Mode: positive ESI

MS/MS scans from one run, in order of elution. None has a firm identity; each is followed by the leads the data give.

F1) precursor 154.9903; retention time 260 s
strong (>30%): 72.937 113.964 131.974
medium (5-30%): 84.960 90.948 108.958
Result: Reads as inorganic or metal-containing ion. (p = 0.80)

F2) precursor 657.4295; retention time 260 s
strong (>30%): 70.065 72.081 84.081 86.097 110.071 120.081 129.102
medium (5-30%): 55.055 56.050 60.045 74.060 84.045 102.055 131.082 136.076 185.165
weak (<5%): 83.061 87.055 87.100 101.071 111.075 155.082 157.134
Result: Low-mass fragments fit 136.076 C8H10NO+, 131.082 C5H11N2O2+, 129.102 C6H13N2O+, 120.081 C8H10N+, 110.071 C5H8N3+, 102.055 C4H8NO2+, 86.097 C5H12N+, 84.081 C5H10N+, 84.045 C4H6NO+, 74.060 C3H8NO+, 72.081 C4H10N+, 70.065 C4H8N+, 60.045 C2H6NO+, 56.050 C3H6N+, 55.055 C4H7+. Often a marker: 120.081 (phenylalanine immonium), 110.071 (histidine immonium), 86.097 (leucine or isoleucine immonium); isomers are possible.

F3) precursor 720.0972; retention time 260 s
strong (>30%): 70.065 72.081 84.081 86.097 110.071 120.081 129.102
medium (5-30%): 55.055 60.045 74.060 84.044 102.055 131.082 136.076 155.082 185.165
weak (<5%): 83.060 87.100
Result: Low-mass fragments fit 155.082 C7H11N2O2+, 136.076 C8H10NO+, 131.082 C5H11N2O2+, 129.102 C6H13N2O+, 120.081 C8H10N+, 110.071 C5H8N3+, 102.055 C4H8NO2+, 86.097 C5H12N+, 84.081 C5H10N+, 84.044 C4H6NO+, 74.060 C3H8NO+, 72.081 C4H10N+, 70.065 C4H8N+, 60.045 C2H6NO+, 55.055 C4H7+. Often a marker: 120.081 (phenylalanine immonium), 110.071 (histidine immonium), 86.097 (leucine or isoleucine immonium); isomers are possible.
